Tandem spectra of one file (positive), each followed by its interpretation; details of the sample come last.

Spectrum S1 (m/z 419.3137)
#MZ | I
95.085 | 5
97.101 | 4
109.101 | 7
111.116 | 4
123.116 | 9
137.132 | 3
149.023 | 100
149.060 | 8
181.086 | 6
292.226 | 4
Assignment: [M+H]+ of C26H42O4; a weak lead is Diisononyl phthalate, CC(C)CCCCCCOC(=O)c1ccccc1C(=O)OCCCCCCC(C)C or something close to it. Class: Benzene and substituted derivatives. (p = 0.57). It comes off at 39.1 min.
Chance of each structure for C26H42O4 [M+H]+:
- 0.57 Diisononyl phthalate, CC(C)CCCCCCOC(=O)c1ccccc1C(=O)OCCCCCCC(C)C
- 0.03 Octyl decyl phthalate, CCCCCCCCCCOC(=O)c1ccccc1C(=O)OCCCCCCCC
- 0.03 Dinonyl phthalate, CCCCCCCCCOC(=O)c1ccccc1C(=O)OCCCCCCCCC
- 0.37 not listed
Assigned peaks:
- 181.086 C10H13O3+
- 149.060 C9H9O2+
- 149.023 C8H5O3+
- 123.116 C9H15+
- 109.101 C8H13+
- 95.085 C7H11+

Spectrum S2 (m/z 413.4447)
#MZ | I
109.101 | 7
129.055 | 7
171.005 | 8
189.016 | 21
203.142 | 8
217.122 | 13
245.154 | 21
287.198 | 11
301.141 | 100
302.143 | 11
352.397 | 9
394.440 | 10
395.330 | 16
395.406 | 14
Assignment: Small ions: 129.055 C6H9O3+, 109.101 C8H13+. It comes off at 39.1 min.

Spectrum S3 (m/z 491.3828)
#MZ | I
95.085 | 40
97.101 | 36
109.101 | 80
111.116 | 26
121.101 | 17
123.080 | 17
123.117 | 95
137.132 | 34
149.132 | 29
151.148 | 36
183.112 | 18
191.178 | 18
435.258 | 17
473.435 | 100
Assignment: Small ions: 151.148 C11H19+, 149.132 C11H17+, 137.132 C10H17+, 123.117 C9H15+, 121.101 C9H13+, 111.116 C8H15+, 109.101 C8H13+, 97.101 C7H13+, 95.085 C7H11+. It comes off at 39.3 min.

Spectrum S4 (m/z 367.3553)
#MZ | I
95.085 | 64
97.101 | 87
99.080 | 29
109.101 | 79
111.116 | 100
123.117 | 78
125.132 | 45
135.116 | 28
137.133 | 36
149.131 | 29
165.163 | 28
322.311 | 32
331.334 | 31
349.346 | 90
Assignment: Best ion formula, uncertain: C24H47O2+. This scan alone may not settle the call. (p = 0.79). It comes off at 39.6 min.
Assigned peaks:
- 349.346 C24H45O+ (loss of H2O)
- 331.334 C24H43+ (loss of 2 H2O)
- 165.163 C12H21+
- 137.133 C10H17+
- 135.116 C10H15+
- 125.132 C9H17+
- 123.117 C9H15+
- 111.116 C8H15+
- 109.101 C8H13+
- 99.080 C6H11O+
- 97.101 C7H13+
- 95.085 C7H11+

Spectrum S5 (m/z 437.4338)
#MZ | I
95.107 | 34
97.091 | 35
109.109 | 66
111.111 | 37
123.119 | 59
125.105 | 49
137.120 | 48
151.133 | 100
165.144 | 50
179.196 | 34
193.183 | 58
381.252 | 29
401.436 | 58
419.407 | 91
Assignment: Ion formula C29H57O2+; adduct and structure open. This scan alone may not settle the call. Some main peaks are unassigned, so the spectrum may be mixed. It comes off at 39.5 min.

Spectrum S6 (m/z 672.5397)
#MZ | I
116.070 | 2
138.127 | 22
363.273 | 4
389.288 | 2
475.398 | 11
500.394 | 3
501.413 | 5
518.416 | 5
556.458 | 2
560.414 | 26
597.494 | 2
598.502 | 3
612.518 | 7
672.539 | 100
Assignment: Best ion formula, uncertain: C38H74NO8+. This scan alone may not settle the call. (p = 0.74). It comes off at 39.0 min.
Assigned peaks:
- 672.539 C38H74NO8+ precursor
- 612.518 C36H70NO6+ (loss of C2H4O2)
- 598.502 C35H68NO6+ (loss of C3H6O2)
- 560.414 C30H58NO8+
- 556.458 C32H62NO6+
- 501.413 C29H57O6+
- 500.394 C28H54NO6+
- 475.398 C27H55O6+
- 389.288 C21H41O6+
- 363.273 C19H39O6+
- 138.127 C9H16N+
- 116.070 C5H10NO2+

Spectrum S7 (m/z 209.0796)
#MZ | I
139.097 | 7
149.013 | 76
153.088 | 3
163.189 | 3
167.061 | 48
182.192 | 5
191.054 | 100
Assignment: Best ion formula, uncertain: C11H13O4+. This scan alone may not settle the call. Some main peaks are unassigned, so the spectrum may be mixed. It comes off at 39.6 min.

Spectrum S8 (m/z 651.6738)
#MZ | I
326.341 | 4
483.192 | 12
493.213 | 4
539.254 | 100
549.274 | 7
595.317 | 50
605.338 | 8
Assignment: Ion formula C42H87N2O2+; adduct and structure open. This scan alone may not settle the call. Some main peaks are unassigned, so the spectrum may be mixed. It comes off at 39.6 min.

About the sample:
Sample origin: Homo sapiens
Acquired on: LTQ Orbitrap Velos
Time: 0 h
Extract: MPLEx chloroform phase (lipids)
Method: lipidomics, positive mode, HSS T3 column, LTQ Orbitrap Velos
Treatment: mock infection
Material: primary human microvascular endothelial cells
Data set: Primary human microvascular endothelial cells lipidome response to an icMERS (GNPS)
